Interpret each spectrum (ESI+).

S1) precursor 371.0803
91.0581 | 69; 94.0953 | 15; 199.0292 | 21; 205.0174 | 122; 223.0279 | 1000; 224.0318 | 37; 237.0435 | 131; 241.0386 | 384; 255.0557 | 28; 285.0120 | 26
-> Reads as metal adduct ion. Estimated probability 0.79. It comes off at 474 s.

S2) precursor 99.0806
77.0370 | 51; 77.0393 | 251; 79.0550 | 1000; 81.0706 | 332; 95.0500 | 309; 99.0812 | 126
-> Ion C6H11O+, likely [M+H]+ of C6H10O; structure open. It comes off at 475 s.

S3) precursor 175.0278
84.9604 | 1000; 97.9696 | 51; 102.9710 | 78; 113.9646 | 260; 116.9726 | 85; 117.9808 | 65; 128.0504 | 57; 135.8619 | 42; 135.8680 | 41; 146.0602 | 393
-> Reads as inorganic or metal-containing ion. A better scan would help confirm this. Estimated probability 0.78. It comes off at 475 s.

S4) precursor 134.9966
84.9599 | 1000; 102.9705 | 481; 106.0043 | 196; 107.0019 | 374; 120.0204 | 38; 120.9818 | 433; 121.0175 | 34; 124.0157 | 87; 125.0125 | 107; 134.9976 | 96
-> Likely calcium adduct ion: CaC2H7O4+. Estimated probability 0.91. It comes off at 477 s.

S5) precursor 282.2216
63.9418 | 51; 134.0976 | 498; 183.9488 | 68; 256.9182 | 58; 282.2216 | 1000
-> Ion C20H28N+, likely [M+H]+ of C20H27N; structure open. Estimated probability 0.89. It comes off at 479 s.
Peak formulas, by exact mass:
- 134.0976: C9H12N+
- 282.2216: precursor

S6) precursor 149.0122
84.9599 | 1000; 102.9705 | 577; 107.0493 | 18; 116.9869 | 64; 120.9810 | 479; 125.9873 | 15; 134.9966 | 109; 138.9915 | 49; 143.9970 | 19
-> Reads as inorganic or metal-containing ion. Estimated probability 0.80. It comes off at 480 s.

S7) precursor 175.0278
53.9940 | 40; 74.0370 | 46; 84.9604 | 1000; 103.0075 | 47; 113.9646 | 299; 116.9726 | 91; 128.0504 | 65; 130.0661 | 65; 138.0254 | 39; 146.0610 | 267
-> Reads as inorganic or metal-containing ion. A better scan would help confirm this. Estimated probability 0.78. It comes off at 480 s.

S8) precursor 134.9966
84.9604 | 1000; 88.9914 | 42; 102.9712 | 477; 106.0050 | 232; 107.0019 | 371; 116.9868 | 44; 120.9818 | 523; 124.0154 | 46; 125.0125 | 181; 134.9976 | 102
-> Likely calcium adduct ion: CaC2H7O4+. Estimated probability 0.91. It comes off at 481 s.

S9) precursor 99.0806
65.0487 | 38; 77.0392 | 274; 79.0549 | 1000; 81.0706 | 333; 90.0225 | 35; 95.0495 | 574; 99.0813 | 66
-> Ion C6H11O+, likely [M+H]+ of C6H10O; structure open. It comes off at 482 s.

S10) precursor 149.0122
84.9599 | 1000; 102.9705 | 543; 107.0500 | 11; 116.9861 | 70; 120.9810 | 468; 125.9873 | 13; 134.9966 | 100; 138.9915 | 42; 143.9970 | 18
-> Reads as inorganic or metal-containing ion. Estimated probability 0.80. It comes off at 483 s.

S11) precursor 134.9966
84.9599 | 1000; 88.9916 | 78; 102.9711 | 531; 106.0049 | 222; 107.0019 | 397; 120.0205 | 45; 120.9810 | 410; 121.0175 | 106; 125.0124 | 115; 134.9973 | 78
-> Likely calcium adduct ion: CaC2H7O4+. Estimated probability 0.91. It comes off at 485 s.

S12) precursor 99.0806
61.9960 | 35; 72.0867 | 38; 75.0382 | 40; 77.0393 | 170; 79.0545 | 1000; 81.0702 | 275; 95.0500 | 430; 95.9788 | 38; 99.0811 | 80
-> Ion C6H11O+, likely [M+H]+ of C6H10O; structure open. It comes off at 486 s.

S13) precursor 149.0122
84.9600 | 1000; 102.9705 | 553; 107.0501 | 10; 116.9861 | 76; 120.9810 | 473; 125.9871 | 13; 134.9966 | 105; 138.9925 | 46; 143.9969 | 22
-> Reads as inorganic or metal-containing ion. Estimated probability 0.80. It comes off at 487 s.

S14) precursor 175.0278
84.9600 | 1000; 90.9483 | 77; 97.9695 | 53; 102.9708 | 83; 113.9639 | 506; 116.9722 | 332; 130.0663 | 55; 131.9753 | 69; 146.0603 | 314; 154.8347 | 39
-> Reads as inorganic or metal-containing ion. Estimated probability 0.80. It comes off at 488 s.

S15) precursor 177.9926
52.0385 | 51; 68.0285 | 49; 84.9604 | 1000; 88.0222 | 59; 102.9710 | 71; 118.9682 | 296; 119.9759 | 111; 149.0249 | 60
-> Reads as inorganic or metal-containing ion. Estimated probability 0.80. It comes off at 489 s.

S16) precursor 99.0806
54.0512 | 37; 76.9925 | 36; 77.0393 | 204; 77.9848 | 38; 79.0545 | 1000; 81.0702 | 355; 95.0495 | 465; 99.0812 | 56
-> Ion C6H11O+, likely [M+H]+ of C6H10O; structure open. It comes off at 490 s.

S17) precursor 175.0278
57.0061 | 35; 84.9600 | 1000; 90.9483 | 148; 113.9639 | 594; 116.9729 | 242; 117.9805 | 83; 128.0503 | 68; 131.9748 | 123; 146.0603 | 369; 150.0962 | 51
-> Reads as inorganic or metal-containing ion. Estimated probability 0.80. It comes off at 493 s.

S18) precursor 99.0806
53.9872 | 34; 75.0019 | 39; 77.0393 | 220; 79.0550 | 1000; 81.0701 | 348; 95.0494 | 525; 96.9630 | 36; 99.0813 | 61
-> Ion C6H11O+, likely [M+H]+ of C6H10O; structure open. It comes off at 494 s.

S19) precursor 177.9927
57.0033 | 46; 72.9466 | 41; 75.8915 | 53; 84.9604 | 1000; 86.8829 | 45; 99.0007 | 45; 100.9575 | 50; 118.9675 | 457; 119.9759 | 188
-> Reads as inorganic or metal-containing ion. Estimated probability 0.80. It comes off at 494 s.

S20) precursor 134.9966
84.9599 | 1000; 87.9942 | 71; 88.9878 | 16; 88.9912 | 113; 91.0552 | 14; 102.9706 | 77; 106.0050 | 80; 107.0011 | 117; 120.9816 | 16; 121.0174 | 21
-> Likely calcium adduct ion: CaC2H7O4+. Estimated probability 0.92. It comes off at 496 s.

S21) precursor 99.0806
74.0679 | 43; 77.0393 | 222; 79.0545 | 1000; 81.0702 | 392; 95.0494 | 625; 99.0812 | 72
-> Ion C6H11O+, likely [M+H]+ of C6H10O; structure open. It comes off at 497 s.

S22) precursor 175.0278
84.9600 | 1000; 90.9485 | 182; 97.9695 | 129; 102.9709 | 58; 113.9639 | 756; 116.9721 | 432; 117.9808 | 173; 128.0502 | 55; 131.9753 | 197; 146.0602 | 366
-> Reads as inorganic or metal-containing ion. Estimated probability 0.80. It comes off at 498 s.

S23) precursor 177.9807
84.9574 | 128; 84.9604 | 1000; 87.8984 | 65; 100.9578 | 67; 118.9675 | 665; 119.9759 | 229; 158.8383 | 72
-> Reads as inorganic or metal-containing ion. Estimated probability 0.80. It comes off at 500 s.

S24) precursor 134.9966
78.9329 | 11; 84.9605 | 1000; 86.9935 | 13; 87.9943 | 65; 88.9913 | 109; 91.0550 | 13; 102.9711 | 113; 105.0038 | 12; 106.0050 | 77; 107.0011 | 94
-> Likely calcium adduct ion: CaC2H7O4+. Estimated probability 0.92. It comes off at 500 s.

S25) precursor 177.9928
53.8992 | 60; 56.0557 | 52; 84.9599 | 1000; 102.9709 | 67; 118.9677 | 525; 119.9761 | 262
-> Reads as inorganic or metal-containing ion. Estimated probability 0.80. It comes off at 501 s.

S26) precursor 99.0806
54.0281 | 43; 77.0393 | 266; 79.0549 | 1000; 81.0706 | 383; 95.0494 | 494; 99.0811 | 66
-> Ion C6H11O+, likely [M+H]+ of C6H10O; structure open. It comes off at 502 s.

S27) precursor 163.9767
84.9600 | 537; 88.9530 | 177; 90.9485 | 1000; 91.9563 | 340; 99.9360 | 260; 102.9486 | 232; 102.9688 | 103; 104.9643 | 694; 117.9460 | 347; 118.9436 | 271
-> Reads as inorganic or metal-containing ion. Estimated probability 0.80. It comes off at 502 s.

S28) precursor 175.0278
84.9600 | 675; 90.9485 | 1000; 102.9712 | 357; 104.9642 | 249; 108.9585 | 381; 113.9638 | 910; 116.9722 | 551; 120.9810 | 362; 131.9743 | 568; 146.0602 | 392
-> Reads as inorganic or metal-containing ion. Estimated probability 0.80. It comes off at 503 s.

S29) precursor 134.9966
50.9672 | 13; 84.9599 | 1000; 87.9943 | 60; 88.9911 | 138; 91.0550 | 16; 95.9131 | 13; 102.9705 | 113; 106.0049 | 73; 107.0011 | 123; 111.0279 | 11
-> Likely calcium adduct ion: CaC2H7O4+. Estimated probability 0.92. It comes off at 504 s.

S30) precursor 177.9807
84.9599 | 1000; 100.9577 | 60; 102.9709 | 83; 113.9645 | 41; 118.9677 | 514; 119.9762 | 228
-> Reads as inorganic or metal-containing ion. Estimated probability 0.80. It comes off at 505 s.

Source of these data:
Instrument: Thermo Fusion
Material: metabolite standards
Run type: standard
Project: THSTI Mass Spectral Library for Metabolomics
